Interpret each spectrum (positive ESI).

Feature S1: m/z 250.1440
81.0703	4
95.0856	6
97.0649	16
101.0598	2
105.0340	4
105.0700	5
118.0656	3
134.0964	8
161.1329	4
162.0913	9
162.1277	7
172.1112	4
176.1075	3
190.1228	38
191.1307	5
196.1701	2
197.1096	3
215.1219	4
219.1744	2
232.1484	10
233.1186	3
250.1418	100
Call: Small ions: 162.1277 C11H16N+, 161.1329 C12H17+, 134.0964 C9H12N+, 118.0656 C8H8N+, 105.0700 C8H9+, 101.0598 C5H9O2+, 97.0649 C6H9O+, 95.0856 C7H11+, 81.0703 C6H9+. Formula: undetermined. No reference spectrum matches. RT = 7.1 min

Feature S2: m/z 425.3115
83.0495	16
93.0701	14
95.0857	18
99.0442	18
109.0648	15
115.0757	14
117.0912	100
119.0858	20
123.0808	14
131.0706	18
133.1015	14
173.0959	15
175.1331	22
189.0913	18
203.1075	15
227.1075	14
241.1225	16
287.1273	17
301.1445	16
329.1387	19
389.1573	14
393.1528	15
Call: Small ions: 133.1015 C10H13+, 131.0706 C6H11O3+, 123.0808 C8H11O+, 119.0858 C9H11+, 117.0912 C6H13O2+, 115.0757 C6H11O2+, 109.0648 C7H9O+, 99.0442 C5H7O2+, 95.0857 C7H11+, 93.0701 C7H9+, 83.0495 C5H7O+. Formula: undetermined. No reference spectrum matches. RT = 7.1 min

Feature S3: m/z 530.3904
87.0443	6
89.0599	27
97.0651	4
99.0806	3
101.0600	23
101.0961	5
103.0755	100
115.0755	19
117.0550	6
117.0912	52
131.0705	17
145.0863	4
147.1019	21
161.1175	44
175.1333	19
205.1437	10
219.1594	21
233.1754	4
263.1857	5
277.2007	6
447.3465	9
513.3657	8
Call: Small ions: 161.1175 C8H17O3+, 147.1019 C7H15O3+, 131.0705 C6H11O3+, 117.0912 C6H13O2+, 117.0550 C5H9O3+, 115.0755 C6H11O2+, 103.0755 C5H11O2+, 101.0600 C5H9O2+, 89.0599 C4H9O2+, 87.0443 C4H7O2+. Possible markers: 89.0599 (polyethylene glycol unit). Formula: undetermined. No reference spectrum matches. RT = 7.1 min

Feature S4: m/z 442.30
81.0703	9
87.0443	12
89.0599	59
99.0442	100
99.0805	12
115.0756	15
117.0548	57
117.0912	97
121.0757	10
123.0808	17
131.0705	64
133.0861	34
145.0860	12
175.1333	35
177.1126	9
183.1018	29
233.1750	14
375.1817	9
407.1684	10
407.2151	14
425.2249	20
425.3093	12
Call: Small ions: 145.0860 C7H13O3+, 133.0861 C6H13O3+, 131.0705 C6H11O3+, 123.0808 C8H11O+, 121.0757 C7H9N2+, 117.0912 C6H13O2+, 117.0548 C5H9O3+, 115.0756 C6H11O2+, 99.0805 C6H11O+, 99.0442 C5H7O2+, 89.0599 C4H9O2+, 87.0443 C4H7O2+, 81.0703 C6H9+. Possible markers: 133.0861 (polyethylene glycol unit), 89.0599 (polyethylene glycol unit). Formula: undetermined. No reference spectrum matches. RT = 7.1 min

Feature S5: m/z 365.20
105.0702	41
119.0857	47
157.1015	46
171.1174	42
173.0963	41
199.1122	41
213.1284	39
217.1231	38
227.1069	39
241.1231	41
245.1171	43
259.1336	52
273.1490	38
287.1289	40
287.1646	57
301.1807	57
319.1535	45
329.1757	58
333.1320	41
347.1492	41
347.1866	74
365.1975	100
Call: Probably not a sample metabolite as such: calcium adduct ion, CaC16H36NO3Cl+. RT = 7.1 min

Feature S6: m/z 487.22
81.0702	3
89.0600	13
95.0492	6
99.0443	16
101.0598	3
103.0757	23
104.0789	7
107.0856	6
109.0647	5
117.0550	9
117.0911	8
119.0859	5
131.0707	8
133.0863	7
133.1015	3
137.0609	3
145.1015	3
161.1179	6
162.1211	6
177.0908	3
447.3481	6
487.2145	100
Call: Small ions: 161.1179 C8H17O3+, 145.1015 C11H13+, 133.1015 C10H13+, 133.0863 C6H13O3+, 131.0707 C6H11O3+, 119.0859 C9H11+, 117.0911 C6H13O2+, 117.0550 C5H9O3+, 109.0647 C7H9O+, 107.0856 C8H11+, 103.0757 C5H11O2+, 101.0598 C5H9O2+, 99.0443 C5H7O2+, 95.0492 C6H7O+, 89.0600 C4H9O2+, 81.0702 C6H9+. Possible markers: 133.0863 (polyethylene glycol unit), 89.0600 (polyethylene glycol unit). Formula: undetermined. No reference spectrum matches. RT = 7.2 min

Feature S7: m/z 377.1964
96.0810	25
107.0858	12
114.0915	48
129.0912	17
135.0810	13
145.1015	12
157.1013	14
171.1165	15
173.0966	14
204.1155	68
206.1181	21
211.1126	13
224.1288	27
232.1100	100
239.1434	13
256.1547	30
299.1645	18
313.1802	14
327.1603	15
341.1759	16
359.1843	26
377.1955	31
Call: Small ions: 171.1165 C13H15+, 157.1013 C12H13+, 145.1015 C11H13+, 135.0810 C9H11O+, 129.0912 C7H13O2+, 114.0915 C6H12NO+, 107.0858 C8H11+, 96.0810 C6H10N+. Formula: undetermined. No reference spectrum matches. RT = 7.2 min

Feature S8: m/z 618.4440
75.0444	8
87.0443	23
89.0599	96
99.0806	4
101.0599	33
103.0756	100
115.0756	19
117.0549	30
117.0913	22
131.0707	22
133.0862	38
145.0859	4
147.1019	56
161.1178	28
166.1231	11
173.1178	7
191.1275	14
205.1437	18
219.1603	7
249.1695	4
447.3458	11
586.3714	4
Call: Small ions: 173.1178 C9H17O3+, 166.1231 C10H16NO+, 161.1178 C8H17O3+, 147.1019 C7H15O3+, 133.0862 C6H13O3+, 131.0707 C6H11O3+, 117.0913 C6H13O2+, 117.0549 C5H9O3+, 115.0756 C6H11O2+, 103.0756 C5H11O2+, 101.0599 C5H9O2+, 89.0599 C4H9O2+, 87.0443 C4H7O2+, 75.0444 C3H7O2+. Possible markers: 133.0862 (polyethylene glycol unit), 89.0599 (polyethylene glycol unit). Formula: undetermined. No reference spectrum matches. RT = 7.2 min

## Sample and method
Source given for the study: environmental samples
MS platform: Q Exactive
Extract: solid-phase extraction (PPL)
Material: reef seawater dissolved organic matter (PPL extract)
Setting: coral reef, Moorea
Project: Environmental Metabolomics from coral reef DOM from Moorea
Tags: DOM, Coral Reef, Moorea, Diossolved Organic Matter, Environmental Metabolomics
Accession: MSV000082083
